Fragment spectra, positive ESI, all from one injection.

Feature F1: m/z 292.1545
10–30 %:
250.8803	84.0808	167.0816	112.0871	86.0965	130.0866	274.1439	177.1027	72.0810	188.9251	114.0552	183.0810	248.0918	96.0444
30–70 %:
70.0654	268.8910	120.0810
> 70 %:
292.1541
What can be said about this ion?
Ion formula probably C16H22NO4+. Retention 1.1 min.
Assigned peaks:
70.0654: C4H8N+
72.0810: C4H10N+
84.0808: C5H10N+
86.0965: C5H12N+
96.0444: C5H6NO+ loss of C11H16O3
114.0552: C5H8NO2+ loss of C11H14O2
120.0810: C8H10N+ loss of C8H12O4
130.0866: C6H12NO2+ loss of C10H10O2
183.0810: C13H11O+ loss of C3H11NO3
248.0918: C13H14NO4+ loss of C3H8
274.1439: C16H20NO3+ loss of H2O
292.1541: C16H22NO4+ precursor

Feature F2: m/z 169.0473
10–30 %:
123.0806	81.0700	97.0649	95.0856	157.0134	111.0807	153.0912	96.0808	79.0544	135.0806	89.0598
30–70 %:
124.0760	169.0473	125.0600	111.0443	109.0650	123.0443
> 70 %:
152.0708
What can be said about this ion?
Ion formula probably C6H10NaO4+. A better scan would help confirm this. Much of the strong signal is not assigned to this ion. Retention 0.9 min.

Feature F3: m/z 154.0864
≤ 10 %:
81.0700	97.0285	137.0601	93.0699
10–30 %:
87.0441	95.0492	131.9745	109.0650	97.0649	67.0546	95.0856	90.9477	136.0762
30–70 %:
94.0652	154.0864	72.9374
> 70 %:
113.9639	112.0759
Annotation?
Ion formula probably C8H12NO2+. Retention 1.1 min.
Assigned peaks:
67.0546: C5H7+ loss of C3H5NO2
81.0700: C6H9+ loss of C2H3NO2
87.0441: C4H7O2+ loss of C4H5N
93.0699: C7H9+ loss of CH3NO2
94.0652: C6H8N+ loss of C2H4O2
95.0492: C6H7O+ loss of C2H5NO
95.0856: C7H11+ loss of CHNO2
97.0285: C5H5O2+ loss of C3H7N
97.0649: C6H9O+ loss of C2H3NO
109.0650: C7H9O+ loss of CH3NO
112.0759: C6H10NO+ loss of C2H2O
136.0762: C8H10NO+ loss of H2O
137.0601: C8H9O2+ loss of NH3
154.0864: C8H12NO2+ precursor

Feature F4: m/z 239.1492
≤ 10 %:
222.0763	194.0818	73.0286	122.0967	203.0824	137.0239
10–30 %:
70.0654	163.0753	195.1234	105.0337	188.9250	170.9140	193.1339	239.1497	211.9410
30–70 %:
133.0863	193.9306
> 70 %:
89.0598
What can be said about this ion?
Small ions: 133.0863 C6H13O3+, 122.0967 C8H12N+, 89.0598 C4H9O2+, 70.0654 C4H8N+. Retention 1.2 min.

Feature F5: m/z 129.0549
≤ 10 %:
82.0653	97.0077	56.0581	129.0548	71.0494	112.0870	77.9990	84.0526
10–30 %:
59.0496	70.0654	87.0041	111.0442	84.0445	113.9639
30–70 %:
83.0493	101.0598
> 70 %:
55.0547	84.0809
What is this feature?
Neutral losses: H2O to 111.0442, CO to 101.0598, CH2O2 to 83.0493, C2H2O3 to 55.0547. Small ions: 111.0442 C6H7O2+, 101.0598 C5H9O2+, 84.0445 C4H6NO+, 83.0493 C5H7O+, 59.0496 C3H7O+, 55.0547 C4H7+. Retention 1.0 min.

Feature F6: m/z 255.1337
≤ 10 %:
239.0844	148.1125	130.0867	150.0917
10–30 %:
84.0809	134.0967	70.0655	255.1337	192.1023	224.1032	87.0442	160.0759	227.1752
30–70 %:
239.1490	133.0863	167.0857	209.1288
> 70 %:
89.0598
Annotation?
Ion formula probably C12H19N2O4+. Retention 1.1 min.
Assigned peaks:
70.0655: C4H8N+ loss of C8H11NO4
84.0809: C5H10N+ loss of C7H9NO4
87.0442: C4H7O2+ loss of C8H12N2O2
89.0598: C4H9O2+ loss of C8H10N2O2
130.0867: C6H12NO2+ loss of C6H7NO2
133.0863: C6H13O3+ loss of C6H6N2O
134.0967: C9H12N+ loss of C3H7NO4
148.1125: C10H14N+ loss of C2H5NO4
150.0917: C9H12NO+ loss of C3H7NO3
160.0759: C10H10NO+ loss of C2H9NO3
192.1023: C11H14NO2+ loss of CH5NO2
209.1288: C11H17N2O2+ loss of CH2O2
255.1337: C12H19N2O4+ precursor

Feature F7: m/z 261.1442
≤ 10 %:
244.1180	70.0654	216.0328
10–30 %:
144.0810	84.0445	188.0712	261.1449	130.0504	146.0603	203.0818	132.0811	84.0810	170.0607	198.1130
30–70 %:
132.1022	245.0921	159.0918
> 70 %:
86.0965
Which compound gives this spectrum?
[M+H]+ of C11H20N2O5; probably gamma-Glutamylleucine, CC(C)CC(NC(=O)CCC(N)C(=O)O)C(=O)O or a near isomer. Retention 1.2 min.
Assigned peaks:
70.0654: C4H8N+ loss of C7H13NO5
84.0445: C4H6NO+ loss of C7H15NO4
84.0810: C5H10N+ loss of C6H11NO5
86.0965: C5H12N+ loss of C6H9NO5
130.0504: C5H8NO3+ loss of C6H13NO2
132.0811: C9H10N+ loss of C2H11NO5
132.1022: C6H14NO2+ loss of C5H7NO3
144.0810: C10H10N+ loss of CH11NO5
146.0603: C9H8NO+ loss of C2H13NO4
159.0918: C10H11N2+ loss of CH10O5
198.1130: C10H16NO3+ loss of CH5NO2
244.1180: C11H18NO5+ loss of NH3
261.1449: C11H21N2O5+ precursor
Structure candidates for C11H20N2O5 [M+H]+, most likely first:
gamma-Glutamylleucine, CC(C)CC(NC(=O)CCC(N)C(=O)O)C(=O)O 0.50
gamma-Glu-Ile, CCC(C)C(NC(=O)CCC(N)C(=O)O)C(=O)O 0.05
not listed 0.45

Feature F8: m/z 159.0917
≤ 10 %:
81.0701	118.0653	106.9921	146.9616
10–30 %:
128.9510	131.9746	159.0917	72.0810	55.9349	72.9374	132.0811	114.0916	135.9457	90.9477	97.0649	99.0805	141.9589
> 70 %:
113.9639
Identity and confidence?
Ion formula probably C10H11N2+. Much of the strong signal is not assigned to this ion. Retention 1.1 min.

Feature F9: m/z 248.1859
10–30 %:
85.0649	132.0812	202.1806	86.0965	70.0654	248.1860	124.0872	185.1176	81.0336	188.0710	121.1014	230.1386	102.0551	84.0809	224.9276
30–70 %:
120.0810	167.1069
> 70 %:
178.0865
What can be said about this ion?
Composition C12H26NO4+; not identified further. A better scan would help confirm this. Retention 1.1 min.
Assigned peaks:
81.0336: C5H5O+ loss of C7H21NO3
85.0649: C5H9O+ loss of C7H17NO3
121.1014: C9H13+ loss of C3H13NO4
167.1069: C10H15O2+ loss of C2H11NO2
185.1176: C10H17O3+ loss of C2H9NO
202.1806: C11H24NO2+ loss of CH2O2
248.1860: C12H26NO4+ precursor

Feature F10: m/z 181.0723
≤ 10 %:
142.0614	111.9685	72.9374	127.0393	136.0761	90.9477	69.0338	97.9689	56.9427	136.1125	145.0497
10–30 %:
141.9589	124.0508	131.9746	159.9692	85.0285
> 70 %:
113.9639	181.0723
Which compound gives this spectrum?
Composition C7H9N4O2+; not identified further. Much of the strong signal is not assigned to this ion. Retention 1.1 min.

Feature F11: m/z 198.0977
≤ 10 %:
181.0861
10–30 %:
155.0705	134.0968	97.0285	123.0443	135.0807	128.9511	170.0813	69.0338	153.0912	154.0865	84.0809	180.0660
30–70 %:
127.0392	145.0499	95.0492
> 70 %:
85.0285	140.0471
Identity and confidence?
Ion C6H16NO6+, likely [M+NH4]+ of C6H12O6; structure open. Retention 1.1 min.

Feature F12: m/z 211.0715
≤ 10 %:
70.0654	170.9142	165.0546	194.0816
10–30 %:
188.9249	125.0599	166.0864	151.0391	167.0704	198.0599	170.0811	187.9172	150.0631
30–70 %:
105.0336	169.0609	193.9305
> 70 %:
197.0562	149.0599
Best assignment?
Ion C9H11N2O4+, likely [M+H]+ of C9H10N2O4; structure open. Retention 1.1 min.
Assigned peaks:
70.0654: C4H8N+ loss of C5H3NO4
105.0336: C7H5O+ loss of C2H6N2O3
125.0599: C7H9O2+ loss of C2H2N2O2
151.0391: C8H7O3+ loss of CH4N2O
169.0609: C7H9N2O3+ loss of C2H2O
197.0562: C8H9N2O4+ loss of CH2

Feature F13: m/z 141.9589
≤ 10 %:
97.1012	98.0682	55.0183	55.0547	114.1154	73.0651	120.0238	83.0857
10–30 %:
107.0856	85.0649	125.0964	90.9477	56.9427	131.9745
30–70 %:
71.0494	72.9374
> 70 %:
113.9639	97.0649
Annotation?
Probably not a sample metabolite as such: iron adduct ion, FeC3H4NO2+. Retention 1.1 min.

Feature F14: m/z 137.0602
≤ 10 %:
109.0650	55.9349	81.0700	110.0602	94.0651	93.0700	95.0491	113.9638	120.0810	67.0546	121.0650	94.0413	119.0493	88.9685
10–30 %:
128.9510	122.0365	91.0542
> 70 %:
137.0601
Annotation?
Neutral losses: CO to 109.0650, C2H2O to 95.0491, CO2 to 93.0700, CH2O2 to 91.0542. Small ions: 121.0650 C8H9O+, 109.0650 C7H9O+, 95.0491 C6H7O+, 93.0700 C7H9+, 91.0542 C7H7+, 81.0700 C6H9+, 67.0546 C5H7+. Retention 1.1 min.

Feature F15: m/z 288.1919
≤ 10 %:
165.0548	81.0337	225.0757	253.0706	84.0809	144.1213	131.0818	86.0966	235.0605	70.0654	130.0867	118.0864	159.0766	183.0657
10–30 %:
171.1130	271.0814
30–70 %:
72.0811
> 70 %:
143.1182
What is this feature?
Tentatively Ala-Val-Val, CC(N)C(=O)NC(C(=O)NC(C(=O)O)C(C)C)C(C)C or a related isomer (C13H25N3O4, [M+H]+). Retention 0.9 min.
Assigned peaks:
70.0654: C4H8N+
72.0811: C4H10N+
81.0337: C5H5O+
84.0809: C5H10N+
86.0966: C5H12N+
118.0864: C5H12NO2+ loss of C8H14N2O2
130.0867: C6H12NO2+ loss of C7H14N2O2
131.0818: C5H11N2O2+ loss of C8H15NO2
143.1182: C7H15N2O+ loss of C6H11NO3
159.0766: C6H11N2O3+ loss of C7H15NO
171.1130: C8H15N2O2+ loss of C5H11NO2
Structure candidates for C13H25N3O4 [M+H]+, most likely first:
Ala-Val-Val, CC(N)C(=O)NC(C(=O)NC(C(=O)O)C(C)C)C(C)C 0.51
not listed 0.49

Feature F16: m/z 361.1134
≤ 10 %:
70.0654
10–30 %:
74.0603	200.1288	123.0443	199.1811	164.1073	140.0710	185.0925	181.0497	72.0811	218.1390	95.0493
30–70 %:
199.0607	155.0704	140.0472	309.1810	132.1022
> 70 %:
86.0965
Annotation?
Neutral losses: C6H10O5 to 199.0607, C6H12O6 to 181.0497. Small ions: 164.1073 C10H14NO+, 155.0704 C8H11O3+, 140.0710 C7H10NO2+, 132.1022 C6H14NO2+, 123.0443 C7H7O2+, 95.0493 C6H7O+, 86.0965 C5H12N+, 74.0603 C3H8NO+, 72.0811 C4H10N+, 70.0654 C4H8N+. Retention 1.0 min.

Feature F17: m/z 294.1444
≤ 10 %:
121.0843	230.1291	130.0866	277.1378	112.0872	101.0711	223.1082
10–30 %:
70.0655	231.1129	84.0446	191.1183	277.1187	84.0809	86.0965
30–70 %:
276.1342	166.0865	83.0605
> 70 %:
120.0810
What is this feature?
Tentatively Gln-Phe, NC(=O)CCC(N)C(=O)NC(Cc1ccccc1)C(=O)O or a related isomer (C14H19N3O4, [M+H]+). Retention 0.9 min.
Assigned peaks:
70.0655: C4H8N+
83.0605: C4H7N2+
84.0446: C4H6NO+
84.0809: C5H10N+
86.0965: C5H12N+
101.0711: C4H9N2O+ loss of C10H11NO3
112.0872: C5H10N3+ loss of C9H10O4
120.0810: C8H10N+ loss of C6H10N2O4
130.0866: C6H12NO2+ loss of C8H8N2O2
166.0865: C9H12NO2+ loss of C5H8N2O2
191.1183: C11H15N2O+ loss of C3H5NO3
223.1082: C11H15N2O3+ loss of C3H5NO
230.1291: C13H16N3O+ loss of CH2O2 + H2O
231.1129: C13H15N2O2+ loss of CH5NO2
276.1342: C14H18N3O3+ loss of H2O
277.1187: C14H17N2O4+ loss of NH3
Structure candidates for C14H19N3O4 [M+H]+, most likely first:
Gln-Phe, NC(=O)CCC(N)C(=O)NC(Cc1ccccc1)C(=O)O 0.66
not listed 0.34

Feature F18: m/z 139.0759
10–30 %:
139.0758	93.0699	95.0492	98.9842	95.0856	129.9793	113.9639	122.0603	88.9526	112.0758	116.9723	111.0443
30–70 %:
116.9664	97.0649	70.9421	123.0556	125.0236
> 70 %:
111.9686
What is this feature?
Ion formula probably C8H11O2+. A better scan would help confirm this. Much of the strong signal is not assigned to this ion. Retention 1.0 min.

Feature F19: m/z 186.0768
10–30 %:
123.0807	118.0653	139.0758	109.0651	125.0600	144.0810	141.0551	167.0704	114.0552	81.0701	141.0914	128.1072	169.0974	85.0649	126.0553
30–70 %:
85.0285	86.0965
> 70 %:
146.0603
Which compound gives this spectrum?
Neutral losses: CH3NO to 141.0551, C2H4O2 to 126.0553. Small ions: 141.0551 C7H9O3+, 139.0758 C8H11O2+, 126.0553 C6H8NO2+, 125.0600 C7H9O2+, 123.0807 C8H11O+, 118.0653 C8H8N+, 114.0552 C5H8NO2+, 109.0651 C7H9O+, 85.0649 C5H9O+, 85.0285 C4H5O2+, 81.0701 C6H9+. Retention 1.0 min.

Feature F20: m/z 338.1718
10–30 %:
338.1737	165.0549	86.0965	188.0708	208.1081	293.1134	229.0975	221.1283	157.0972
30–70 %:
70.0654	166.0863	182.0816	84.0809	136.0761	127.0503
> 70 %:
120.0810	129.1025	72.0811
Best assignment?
Tentatively Val-Gly-Tyr, CC(C)C(N)C(=O)NCC(=O)NC(Cc1ccc(O)cc1)C(=O)O or a related isomer (C16H23N3O5, [M+H]+). Retention 1.2 min.
Assigned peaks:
70.0654: C4H8N+
72.0811: C4H10N+
84.0809: C5H10N+
86.0965: C5H12N+
120.0810: C8H10N+
127.0503: C5H7N2O2+
129.1025: C6H13N2O+
136.0761: C8H10NO+
157.0972: C7H13N2O2+ loss of C9H11NO3
165.0549: C9H9O3+ loss of C7H15N3O2
166.0863: C9H12NO2+ loss of C7H12N2O3
182.0816: C9H12NO3+ loss of C7H12N2O2
188.0708: C11H10NO2+ loss of C5H14N2O3
208.1081: C10H14N3O2+ loss of C6H10O3
221.1283: C12H17N2O2+ loss of C4H7NO3
229.0975: C13H13N2O2+ loss of C3H11NO3
293.1134: C14H17N2O5+ loss of C2H7N
338.1737: C16H24N3O5+ precursor
Structure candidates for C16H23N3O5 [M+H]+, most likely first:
Val-Gly-Tyr, CC(C)C(N)C(=O)NCC(=O)NC(Cc1ccc(O)cc1)C(=O)O 0.34
Gly-Val-Tyr, CC(C)C(NC(=O)CN)C(=O)NC(Cc1ccc(O)cc1)C(=O)O 0.08
not listed 0.58

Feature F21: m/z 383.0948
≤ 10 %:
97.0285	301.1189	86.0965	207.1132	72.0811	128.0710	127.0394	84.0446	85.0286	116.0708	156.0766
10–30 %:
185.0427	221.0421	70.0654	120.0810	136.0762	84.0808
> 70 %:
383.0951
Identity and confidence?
Neutral losses: C6H10O5 to 221.0421. Small ions: 156.0766 C6H10N3O2+, 136.0762 C8H10NO+, 128.0710 C6H10NO2+, 127.0394 C6H7O3+, 120.0810 C8H10N+, 116.0708 C5H10NO2+, 97.0285 C5H5O2+, 86.0965 C5H12N+, 85.0286 C4H5O2+, 84.0808 C5H10N+, 84.0446 C4H6NO+, 72.0811 C4H10N+, 70.0654 C4H8N+. Retention 0.9 min.

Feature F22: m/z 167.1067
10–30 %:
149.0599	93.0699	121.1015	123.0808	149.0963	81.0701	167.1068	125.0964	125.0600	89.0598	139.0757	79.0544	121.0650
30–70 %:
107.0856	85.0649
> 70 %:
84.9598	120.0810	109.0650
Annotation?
Neutral losses: H2O to 149.0963, C2H2O to 125.0964, CH2O2 to 121.1015, C2H4O2 to 107.0856. Small ions: 149.0963 C10H13O+, 139.0757 C8H11O2+, 125.0964 C8H13O+, 125.0600 C7H9O2+, 123.0808 C8H11O+, 121.1015 C9H13+, 121.0650 C8H9O+, 120.0810 C8H10N+, 109.0650 C7H9O+, 107.0856 C8H11+, 93.0699 C7H9+, 89.0598 C4H9O2+, 85.0649 C5H9O+, 81.0701 C6H9+, 79.0544 C6H7+. Retention 1.0 min.

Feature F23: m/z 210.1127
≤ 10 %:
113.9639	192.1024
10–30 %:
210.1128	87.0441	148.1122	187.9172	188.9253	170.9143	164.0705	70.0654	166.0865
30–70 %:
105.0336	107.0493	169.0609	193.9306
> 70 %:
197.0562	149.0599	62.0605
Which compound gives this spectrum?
Composition C11H16NO3+; not identified further. Retention 1.2 min.
Assigned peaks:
62.0605: C2H8NO+ loss of C9H8O2
70.0654: C4H8N+ loss of C7H8O3
87.0441: C4H7O2+ loss of C7H9NO
105.0336: C7H5O+ loss of C4H11NO2
107.0493: C7H7O+ loss of C4H9NO2
148.1122: C10H14N+ loss of CH2O3
149.0599: C9H9O2+ loss of C2H7NO
164.0705: C9H10NO2+ loss of C2H6O
166.0865: C9H12NO2+ loss of C2H4O
192.1024: C11H14NO2+ loss of H2O
210.1128: C11H16NO3+ precursor
Structure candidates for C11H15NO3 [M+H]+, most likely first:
NCCOC(=O)CCc1ccccc1O 0.06
N-(2-hydroxyethyl)-3-(4-hydroxyphenyl)propanamide, O=C(CCc1ccc(O)cc1)NCCO 0.05
N-(2-hydroxyethyl)-3-(2-hydroxyphenyl)propanamide, O=C(CCc1ccccc1O)NCCO 0.04
not listed 0.85

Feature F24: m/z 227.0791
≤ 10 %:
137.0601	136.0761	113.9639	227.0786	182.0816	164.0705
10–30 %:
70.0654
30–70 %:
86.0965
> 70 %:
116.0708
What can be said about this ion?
[M+Na]+ of C11H12N2O2; best candidate, uncertain: Tryptophan, NC(Cc1c[nH]c2ccccc12)C(=O)O. Retention 1.0 min.
Assigned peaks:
70.0654: C4H8N+ loss of C7H4NNaO2
116.0708: C5H10NO2+ loss of C6H2NNa
137.0601: C8H9O2+ loss of C3H3N2Na
227.0786: C11H12N2NaO2+ precursor
Structure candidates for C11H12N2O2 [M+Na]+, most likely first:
Tryptophan, NC(Cc1c[nH]c2ccccc12)C(=O)O 0.57
not listed 0.43

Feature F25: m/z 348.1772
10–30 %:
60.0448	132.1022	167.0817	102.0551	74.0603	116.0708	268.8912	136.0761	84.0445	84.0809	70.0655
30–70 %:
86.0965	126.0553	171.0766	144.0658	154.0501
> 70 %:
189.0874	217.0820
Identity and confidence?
Tentatively Ser-Glu-Ile, CCC(C)C(NC(=O)C(CCC(=O)O)NC(=O)C(N)CO)C(=O)O or a related isomer (C14H25N3O7, [M+H]+). Retention 0.9 min.
Assigned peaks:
60.0448: C2H6NO+
70.0655: C4H8N+
74.0603: C3H8NO+
84.0445: C4H6NO+
84.0809: C5H10N+
86.0965: C5H12N+
102.0551: C4H8NO2+
116.0708: C5H10NO2+
126.0553: C6H8NO2+
132.1022: C6H14NO2+
136.0761: C8H10NO+
144.0658: C6H10NO3+
154.0501: C7H8NO3+ loss of C7H18N2O4
167.0817: C8H11N2O2+ loss of C6H15NO5
171.0766: C7H11N2O3+ loss of C7H15NO4
189.0874: C7H13N2O4+ loss of C7H13NO3
217.0820: C8H13N2O5+ loss of C6H13NO2
Structure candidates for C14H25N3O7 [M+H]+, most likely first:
Ser-Glu-Leu, CC(C)CC(NC(=O)C(CCC(=O)O)NC(=O)C(N)CO)C(=O)O 0.24
Ser-Glu-Ile, CCC(C)C(NC(=O)C(CCC(=O)O)NC(=O)C(N)CO)C(=O)O 0.07
not listed 0.69

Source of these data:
Species: Homo sapiens
Instrument: Q Exactive
Study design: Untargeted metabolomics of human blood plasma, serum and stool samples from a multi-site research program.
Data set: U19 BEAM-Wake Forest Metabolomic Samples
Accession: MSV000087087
